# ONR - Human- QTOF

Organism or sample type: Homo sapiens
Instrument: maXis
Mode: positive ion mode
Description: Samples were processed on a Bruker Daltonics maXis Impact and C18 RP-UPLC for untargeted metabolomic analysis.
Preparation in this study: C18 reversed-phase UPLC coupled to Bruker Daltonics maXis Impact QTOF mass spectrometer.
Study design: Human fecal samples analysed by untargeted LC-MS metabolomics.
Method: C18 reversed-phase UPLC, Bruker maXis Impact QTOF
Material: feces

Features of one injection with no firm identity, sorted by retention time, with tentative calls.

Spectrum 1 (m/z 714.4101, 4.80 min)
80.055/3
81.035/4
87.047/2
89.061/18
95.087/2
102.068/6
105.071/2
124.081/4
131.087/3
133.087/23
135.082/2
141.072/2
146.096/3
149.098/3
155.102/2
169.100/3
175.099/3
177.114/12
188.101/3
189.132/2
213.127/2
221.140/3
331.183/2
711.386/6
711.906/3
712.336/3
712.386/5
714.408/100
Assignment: By mass alone: 146.096 C10H12N+, 105.071 C8H9+, 89.061 C4H9O2+. Possible markers: 89.061 (polyethylene glycol unit). Formula: undetermined. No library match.

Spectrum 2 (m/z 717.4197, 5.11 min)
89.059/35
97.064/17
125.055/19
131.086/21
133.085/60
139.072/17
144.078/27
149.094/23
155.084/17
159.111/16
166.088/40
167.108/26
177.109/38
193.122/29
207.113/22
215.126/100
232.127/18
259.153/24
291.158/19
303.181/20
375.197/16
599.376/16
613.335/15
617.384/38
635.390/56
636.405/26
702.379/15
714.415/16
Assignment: By mass alone: 131.086 C10H11+, 89.059 C4H9O2+. Possible markers: 89.059 (polyethylene glycol unit). Formula: undetermined. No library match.

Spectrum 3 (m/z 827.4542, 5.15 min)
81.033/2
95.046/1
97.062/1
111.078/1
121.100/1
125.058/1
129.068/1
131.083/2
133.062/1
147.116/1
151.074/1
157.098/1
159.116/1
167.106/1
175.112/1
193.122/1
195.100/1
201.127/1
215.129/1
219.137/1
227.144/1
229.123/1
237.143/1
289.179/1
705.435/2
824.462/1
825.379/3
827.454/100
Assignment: Ion formula C44H68NaO13+; adduct and structure open. This scan alone may not settle the call.
Assigned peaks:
- 81.033 = C5H5O+
- 95.046 = C4H8NaO+
- 97.062 = C4H10NaO+
- 111.078 = C5H12NaO+
- 121.100 = C9H13+
- 125.058 = C5H10NaO2+
- 133.062 = C7H10NaO+
- 147.116 = C11H15+
- 151.074 = C7H12NaO2+
- 159.116 = C12H15+
- 167.106 = C10H15O2+
- 175.112 = C12H15O+
- 193.122 = C12H17O2+
- 201.127 = C14H17O+
- 215.129 = C11H19O4+
- 219.137 = C14H19O2+
- 227.144 = C16H19O+
- 229.123 = C15H17O2+
- 827.454 = C44H68NaO13+ precursor

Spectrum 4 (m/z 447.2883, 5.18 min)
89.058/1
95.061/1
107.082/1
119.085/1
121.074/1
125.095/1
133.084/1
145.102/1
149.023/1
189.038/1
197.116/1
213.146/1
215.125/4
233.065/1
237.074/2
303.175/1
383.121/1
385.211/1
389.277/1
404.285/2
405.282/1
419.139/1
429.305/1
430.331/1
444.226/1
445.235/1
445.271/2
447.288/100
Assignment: Losses from the precursor: HNCO to 404.285. By mass alone: 145.102 C11H13+, 95.061 C5H7N2+. Formula: undetermined. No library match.

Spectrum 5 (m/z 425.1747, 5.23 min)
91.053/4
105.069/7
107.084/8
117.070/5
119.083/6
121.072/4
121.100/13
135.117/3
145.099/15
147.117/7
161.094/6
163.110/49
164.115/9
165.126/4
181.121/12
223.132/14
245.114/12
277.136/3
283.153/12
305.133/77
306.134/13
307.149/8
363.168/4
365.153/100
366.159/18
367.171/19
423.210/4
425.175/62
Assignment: Losses from the precursor: C2H4O2 to 365.153. By mass alone: 147.117 C11H15+. Formula: undetermined. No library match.

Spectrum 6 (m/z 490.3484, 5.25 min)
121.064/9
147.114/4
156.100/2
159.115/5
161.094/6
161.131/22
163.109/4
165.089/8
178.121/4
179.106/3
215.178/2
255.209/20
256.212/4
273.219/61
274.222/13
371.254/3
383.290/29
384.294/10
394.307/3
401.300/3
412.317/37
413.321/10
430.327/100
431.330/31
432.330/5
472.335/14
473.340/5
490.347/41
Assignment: Losses from the precursor: H2O to 472.335, C2H4O2 to 430.327. Formula: undetermined. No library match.

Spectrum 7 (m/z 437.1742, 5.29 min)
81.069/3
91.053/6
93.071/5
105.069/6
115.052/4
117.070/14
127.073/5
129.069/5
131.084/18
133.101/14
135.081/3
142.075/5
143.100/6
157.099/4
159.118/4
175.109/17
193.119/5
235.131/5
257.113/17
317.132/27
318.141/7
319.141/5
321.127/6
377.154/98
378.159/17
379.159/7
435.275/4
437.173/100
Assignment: Losses from the precursor: C2H4O2 to 377.154, C6H12O6 to 257.113. By mass alone: 133.101 C10H13+, 117.070 C9H9+, 93.071 C7H9+. Formula: undetermined. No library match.

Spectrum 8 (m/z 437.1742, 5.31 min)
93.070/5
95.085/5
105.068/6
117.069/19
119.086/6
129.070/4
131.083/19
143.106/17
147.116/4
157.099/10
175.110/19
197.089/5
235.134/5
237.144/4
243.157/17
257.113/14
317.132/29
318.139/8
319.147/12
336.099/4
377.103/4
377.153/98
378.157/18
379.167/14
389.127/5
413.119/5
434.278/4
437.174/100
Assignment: Losses from the precursor: C2H4O2 to 377.153, C6H12O6 to 257.113. By mass alone: 119.086 C9H11+, 117.069 C9H9+, 95.085 C7H11+. Formula: undetermined. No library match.

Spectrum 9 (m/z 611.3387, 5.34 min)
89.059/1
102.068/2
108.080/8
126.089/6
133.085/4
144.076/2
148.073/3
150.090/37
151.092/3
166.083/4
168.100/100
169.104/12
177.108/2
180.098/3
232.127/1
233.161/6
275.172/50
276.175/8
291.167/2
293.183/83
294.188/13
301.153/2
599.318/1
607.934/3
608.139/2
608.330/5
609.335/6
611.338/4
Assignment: Ion C33H47N4O7+, likely [M+H]+ of C33H46N4O7; structure open. Class: Tetrapyrroles and derivatives.
Assigned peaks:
- 108.080 = C7H10N+
- 168.100 = C7H12N4O+•
- 233.161 = C9H21N4O3+
- 275.172 = C11H23N4O4+
- 293.183 = C11H25N4O5+
- 611.338 = C33H47N4O7+ precursor

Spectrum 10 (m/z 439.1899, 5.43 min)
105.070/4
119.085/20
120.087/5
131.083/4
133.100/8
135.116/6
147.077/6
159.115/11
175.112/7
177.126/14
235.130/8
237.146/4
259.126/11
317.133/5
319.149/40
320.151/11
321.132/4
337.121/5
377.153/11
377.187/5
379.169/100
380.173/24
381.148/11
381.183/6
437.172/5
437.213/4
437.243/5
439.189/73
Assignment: Losses from the precursor: C2H4O2 to 379.169, C6H12O6 to 259.126. By mass alone: 119.085 C9H11+. Formula: undetermined. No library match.

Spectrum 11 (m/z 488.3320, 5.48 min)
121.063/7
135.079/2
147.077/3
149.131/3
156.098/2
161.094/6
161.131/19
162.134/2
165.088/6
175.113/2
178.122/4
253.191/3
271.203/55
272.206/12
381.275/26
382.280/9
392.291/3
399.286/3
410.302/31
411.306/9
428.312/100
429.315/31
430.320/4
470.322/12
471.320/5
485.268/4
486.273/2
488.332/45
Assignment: Losses from the precursor: H2O to 470.322, C2H4O2 to 428.312. Formula: undetermined. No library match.

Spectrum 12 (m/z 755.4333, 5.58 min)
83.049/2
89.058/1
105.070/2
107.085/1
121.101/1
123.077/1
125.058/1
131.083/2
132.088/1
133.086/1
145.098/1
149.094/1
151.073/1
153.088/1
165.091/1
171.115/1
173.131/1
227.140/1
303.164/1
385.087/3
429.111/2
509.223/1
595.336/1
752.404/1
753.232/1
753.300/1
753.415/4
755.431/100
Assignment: By mass alone: 121.101 C9H13+, 105.070 C8H9+, 89.058 C4H9O2+. Possible markers: 89.058 (polyethylene glycol unit). Formula: undetermined. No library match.

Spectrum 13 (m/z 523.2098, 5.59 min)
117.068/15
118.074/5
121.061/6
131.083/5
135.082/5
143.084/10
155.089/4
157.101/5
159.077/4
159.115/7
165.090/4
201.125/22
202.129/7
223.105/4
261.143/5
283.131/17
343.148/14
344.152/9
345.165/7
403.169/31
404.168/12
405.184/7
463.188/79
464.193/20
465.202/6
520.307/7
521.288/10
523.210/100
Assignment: Losses from the precursor: C2H4O2 to 463.188, C6H12O6 to 343.148. By mass alone: 157.101 C12H13+. Formula: undetermined. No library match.

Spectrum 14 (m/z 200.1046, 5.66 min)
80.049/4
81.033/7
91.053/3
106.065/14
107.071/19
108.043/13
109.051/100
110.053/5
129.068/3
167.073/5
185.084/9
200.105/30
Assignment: By mass alone: 106.065 C7H8N+. Ranked ion formulas (unconfirmed): C6H19NO4P+, score 0.31. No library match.

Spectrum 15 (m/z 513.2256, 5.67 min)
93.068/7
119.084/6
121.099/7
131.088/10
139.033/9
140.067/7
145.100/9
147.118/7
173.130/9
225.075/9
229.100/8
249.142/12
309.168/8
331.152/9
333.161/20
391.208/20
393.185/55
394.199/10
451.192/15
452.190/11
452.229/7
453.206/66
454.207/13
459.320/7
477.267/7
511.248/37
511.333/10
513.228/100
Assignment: Losses from the precursor: C2H4O2 to 453.206, C6H12O6 to 333.161. By mass alone: 147.118 C11H15+. Formula: undetermined. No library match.

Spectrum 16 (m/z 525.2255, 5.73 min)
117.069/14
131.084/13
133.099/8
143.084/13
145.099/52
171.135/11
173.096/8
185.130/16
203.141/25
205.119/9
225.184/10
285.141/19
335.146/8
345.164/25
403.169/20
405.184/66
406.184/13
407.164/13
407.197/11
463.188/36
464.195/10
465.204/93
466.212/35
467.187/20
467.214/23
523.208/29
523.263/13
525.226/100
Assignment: Best ion formula, uncertain: C31H34NaO6+.
Assigned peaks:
- 117.069 = C9H9+
- 173.096 = C12H13O+
- 203.141 = C12H20NaO+
- 205.119 = C11H18NaO2+
- 465.204 = C29H30NaO4+
- 525.226 = C31H34NaO6+ precursor

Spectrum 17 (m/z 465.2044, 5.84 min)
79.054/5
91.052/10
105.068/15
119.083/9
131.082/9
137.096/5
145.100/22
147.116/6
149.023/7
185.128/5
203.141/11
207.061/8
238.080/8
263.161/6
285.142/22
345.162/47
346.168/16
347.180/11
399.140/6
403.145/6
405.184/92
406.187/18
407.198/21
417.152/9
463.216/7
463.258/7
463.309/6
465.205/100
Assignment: Losses from the precursor: C2H4O2 to 405.184, C6H12O6 to 285.142. Formula: undetermined. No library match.

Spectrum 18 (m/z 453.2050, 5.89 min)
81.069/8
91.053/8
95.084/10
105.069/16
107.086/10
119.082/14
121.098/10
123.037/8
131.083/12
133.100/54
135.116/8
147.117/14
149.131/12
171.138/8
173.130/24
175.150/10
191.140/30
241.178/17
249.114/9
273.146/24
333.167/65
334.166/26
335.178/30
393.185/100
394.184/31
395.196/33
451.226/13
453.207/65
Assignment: Losses from the precursor: C2H4O2 to 393.185. By mass alone: 147.117 C11H15+, 107.086 C8H11+. Formula: undetermined. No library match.

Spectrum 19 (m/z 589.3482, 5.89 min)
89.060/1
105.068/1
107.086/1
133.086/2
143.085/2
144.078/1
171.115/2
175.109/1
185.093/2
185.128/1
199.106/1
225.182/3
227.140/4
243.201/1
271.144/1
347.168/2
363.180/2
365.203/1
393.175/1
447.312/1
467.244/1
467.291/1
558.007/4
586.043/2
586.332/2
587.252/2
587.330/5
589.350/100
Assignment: By mass alone: 107.086 C8H11+, 89.060 C4H9O2+. Possible markers: 89.060 (polyethylene glycol unit). Formula: undetermined. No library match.
